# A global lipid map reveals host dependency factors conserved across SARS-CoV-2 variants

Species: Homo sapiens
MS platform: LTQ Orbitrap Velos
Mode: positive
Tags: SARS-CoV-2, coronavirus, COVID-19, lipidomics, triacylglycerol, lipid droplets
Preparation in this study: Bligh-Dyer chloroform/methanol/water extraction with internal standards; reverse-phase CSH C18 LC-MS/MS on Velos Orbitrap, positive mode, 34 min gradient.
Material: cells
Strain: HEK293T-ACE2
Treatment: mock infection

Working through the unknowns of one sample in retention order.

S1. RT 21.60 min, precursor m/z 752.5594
(363.2990, 13)
(364.2973, 5) <C19H43NO3P+>
(390.2915, 40)
(611.5312, 100)
(734.5404, 7)
-> Best ion formula, uncertain: C43H79NO7P+. (p = 0.80)

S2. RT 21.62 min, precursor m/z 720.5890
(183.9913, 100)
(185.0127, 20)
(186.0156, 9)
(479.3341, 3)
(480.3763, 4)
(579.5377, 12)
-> Best ion formula, uncertain: C40H83NO7P+. Another ion of the same compound would help confirm this.

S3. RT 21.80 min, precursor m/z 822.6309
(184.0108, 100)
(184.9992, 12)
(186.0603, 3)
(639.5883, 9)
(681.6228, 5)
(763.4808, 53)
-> Best ion formula, uncertain: C48H87NO7P+. The selected precursor is its M+2 isotope peak.

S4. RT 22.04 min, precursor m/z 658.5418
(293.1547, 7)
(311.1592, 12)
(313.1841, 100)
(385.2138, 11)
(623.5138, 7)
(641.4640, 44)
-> Best ion formula, uncertain: C41H72NO5+.

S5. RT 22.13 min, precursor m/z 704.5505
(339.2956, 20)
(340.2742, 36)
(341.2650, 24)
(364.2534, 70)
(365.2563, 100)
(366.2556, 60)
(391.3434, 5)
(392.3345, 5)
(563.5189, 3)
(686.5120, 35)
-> Tentatively the lipid PE O-34:2 (C39H76NO7P, [M+H]+). The selected precursor is its M+2 isotope peak. (p = 0.69)

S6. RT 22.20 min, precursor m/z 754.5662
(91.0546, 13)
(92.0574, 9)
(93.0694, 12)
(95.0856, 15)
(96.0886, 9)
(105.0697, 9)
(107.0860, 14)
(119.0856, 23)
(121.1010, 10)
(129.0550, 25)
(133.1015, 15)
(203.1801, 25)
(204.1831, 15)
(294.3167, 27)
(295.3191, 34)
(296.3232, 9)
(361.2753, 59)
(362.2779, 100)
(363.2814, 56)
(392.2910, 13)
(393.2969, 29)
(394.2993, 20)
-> Small ions: 133.1015 C10H13+, 129.0550 C6H9O3+, 121.1010 C9H13+, 119.0856 C9H11+, 107.0860 C8H11+, 105.0697 C8H9+, 95.0856 C7H11+, 91.0546 C7H7+.

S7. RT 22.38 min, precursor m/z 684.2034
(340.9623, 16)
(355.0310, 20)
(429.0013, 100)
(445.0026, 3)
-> Reads as siloxane background ion. A better scan would help confirm this. (p = 0.93)

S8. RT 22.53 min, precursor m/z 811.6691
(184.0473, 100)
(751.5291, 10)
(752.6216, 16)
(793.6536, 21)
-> Best ion formula, uncertain: C47H92N2O6P+. A better scan would help confirm this.

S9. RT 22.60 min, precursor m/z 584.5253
(131.0452, 7)
(311.2736, 20) <C23H35+>
(313.2262, 100)
(371.2855, 7)
(417.4206, 4)
(549.5306, 30)
(566.6239, 11)
(567.5054, 21)
-> Best ion formula, uncertain: C35H70NO5+. (p = 0.58)

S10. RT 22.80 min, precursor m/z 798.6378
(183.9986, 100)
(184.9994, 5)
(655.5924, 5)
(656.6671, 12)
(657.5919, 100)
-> Best ion formula, uncertain: C46H89NO7P+. A better scan would help confirm this.

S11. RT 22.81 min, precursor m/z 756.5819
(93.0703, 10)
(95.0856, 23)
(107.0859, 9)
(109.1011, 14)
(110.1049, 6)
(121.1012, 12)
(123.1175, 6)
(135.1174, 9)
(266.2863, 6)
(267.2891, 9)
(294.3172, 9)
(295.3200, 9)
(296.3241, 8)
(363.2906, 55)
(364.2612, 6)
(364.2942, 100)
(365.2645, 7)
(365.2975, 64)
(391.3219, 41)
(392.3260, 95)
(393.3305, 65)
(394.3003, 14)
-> Small ions: 135.1174 C10H15+, 123.1175 C9H15+, 121.1012 C9H13+, 109.1011 C8H13+, 107.0859 C8H11+, 95.0856 C7H11+, 93.0703 C7H9+.

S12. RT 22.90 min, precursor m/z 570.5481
(93.0702, 3) <C7H9+>
(95.0858, 23) <C7H11+>
(96.0923, 3)
(97.1018, 7) <C7H13+>
(107.0859, 3) <C8H11+>
(109.1015, 15) <C8H13+>
(111.1175, 5) <C8H15+>
(121.1016, 11) <C9H13+>
(123.1172, 8) <C9H15+>
(125.1330, 2) <C9H17+>
(135.1173, 10) <C10H15+>
(137.1330, 4) <C10H17+>
(149.1330, 5) <C11H17+>
(151.1487, 2) <C11H19+>
(158.1926, 2)
(163.1490, 2) <C12H19+>
(172.2084, 2)
(207.2117, 2) <C15H27+>
(225.2222, 17) <C15H29O+>
(254.2871, 7)
(272.2976, 17)
(570.5493, 100) <C35H72NO4+ (precursor)>
-> Best ion formula, uncertain: C35H72NO4+. A better scan would help confirm this. (p = 0.71)

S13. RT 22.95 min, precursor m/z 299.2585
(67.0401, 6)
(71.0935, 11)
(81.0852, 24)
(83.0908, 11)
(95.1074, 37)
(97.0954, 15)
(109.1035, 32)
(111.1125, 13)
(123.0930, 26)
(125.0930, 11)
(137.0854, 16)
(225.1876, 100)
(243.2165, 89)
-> Best ion formula, uncertain: C18H35O3+. A better scan would help confirm this. Some main peaks are unassigned, so the spectrum may be mixed.

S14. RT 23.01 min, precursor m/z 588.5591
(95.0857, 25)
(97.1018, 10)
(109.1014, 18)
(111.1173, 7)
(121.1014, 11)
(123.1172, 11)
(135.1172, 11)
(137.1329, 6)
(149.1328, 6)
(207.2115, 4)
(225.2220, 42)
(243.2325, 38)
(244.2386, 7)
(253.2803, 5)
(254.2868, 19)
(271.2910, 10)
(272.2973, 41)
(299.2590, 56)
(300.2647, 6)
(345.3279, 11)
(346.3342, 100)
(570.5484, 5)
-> Small ions: 149.1328 C11H17+, 137.1329 C10H17+, 135.1172 C10H15+, 123.1172 C9H15+, 121.1014 C9H13+, 111.1173 C8H15+, 109.1014 C8H13+, 97.1018 C7H13+, 95.0857 C7H11+.

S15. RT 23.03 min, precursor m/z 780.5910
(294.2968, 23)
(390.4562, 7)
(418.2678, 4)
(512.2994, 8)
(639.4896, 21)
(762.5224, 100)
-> Best ion formula, uncertain: C45H83NO7P+. Some main peaks are unassigned, so the spectrum may be mixed.

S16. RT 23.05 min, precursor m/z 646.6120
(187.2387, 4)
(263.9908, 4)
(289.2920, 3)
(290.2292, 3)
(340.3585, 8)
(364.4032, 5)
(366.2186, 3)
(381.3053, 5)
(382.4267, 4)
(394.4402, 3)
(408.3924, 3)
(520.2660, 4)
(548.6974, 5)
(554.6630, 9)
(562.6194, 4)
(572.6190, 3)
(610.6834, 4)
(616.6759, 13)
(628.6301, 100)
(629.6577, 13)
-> Best ion formula, uncertain: C42H80NO3+. A better scan would help confirm this. Some main peaks are unassigned, so the spectrum may be mixed.

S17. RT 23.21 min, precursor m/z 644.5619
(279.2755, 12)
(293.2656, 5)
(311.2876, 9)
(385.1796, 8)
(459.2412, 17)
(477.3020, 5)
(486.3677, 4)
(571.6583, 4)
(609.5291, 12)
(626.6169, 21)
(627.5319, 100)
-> Composition C41H74NO4+; not identified further. Another ion of the same compound would help confirm this.

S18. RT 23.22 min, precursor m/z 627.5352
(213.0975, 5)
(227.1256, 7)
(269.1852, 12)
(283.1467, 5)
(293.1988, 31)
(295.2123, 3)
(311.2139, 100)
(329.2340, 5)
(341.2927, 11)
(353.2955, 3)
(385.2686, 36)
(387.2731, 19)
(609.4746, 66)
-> Composition C41H71O4+; not identified further. A better scan would help confirm this. Some main peaks are unassigned, so the spectrum may be mixed.

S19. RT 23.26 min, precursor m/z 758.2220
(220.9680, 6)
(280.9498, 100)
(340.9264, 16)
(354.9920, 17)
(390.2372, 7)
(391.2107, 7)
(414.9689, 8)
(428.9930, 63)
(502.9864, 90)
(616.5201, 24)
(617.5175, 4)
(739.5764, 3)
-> Reads as siloxane background ion. A better scan would help confirm this. (p = 0.93)

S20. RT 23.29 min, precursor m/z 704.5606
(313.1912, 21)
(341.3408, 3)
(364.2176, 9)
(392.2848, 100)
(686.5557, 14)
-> Composition C39H79NO7P+; not identified further. A better scan would help confirm this. Some main peaks are unassigned, so the spectrum may be mixed.

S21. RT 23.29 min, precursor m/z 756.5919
(339.3166, 6)
(364.2739, 4)
(367.3376, 22) <C27H43+>
(390.2790, 69)
(393.3399, 5)
(418.3328, 30) <C26H44NO3+>
(614.9749, 6)
(615.5999, 100)
(738.6077, 15)
-> Best ion formula, uncertain: C43H83NO7P+. Class: Glycerophospholipids. (p = 0.80)

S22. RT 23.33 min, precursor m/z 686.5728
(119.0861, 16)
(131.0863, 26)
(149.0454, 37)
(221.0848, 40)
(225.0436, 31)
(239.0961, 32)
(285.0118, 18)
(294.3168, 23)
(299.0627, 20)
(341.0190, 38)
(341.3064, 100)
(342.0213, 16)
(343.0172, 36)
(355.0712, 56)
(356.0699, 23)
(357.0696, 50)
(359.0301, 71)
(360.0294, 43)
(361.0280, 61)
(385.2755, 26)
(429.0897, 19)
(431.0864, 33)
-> Composition C43H76NO5+; not identified further.
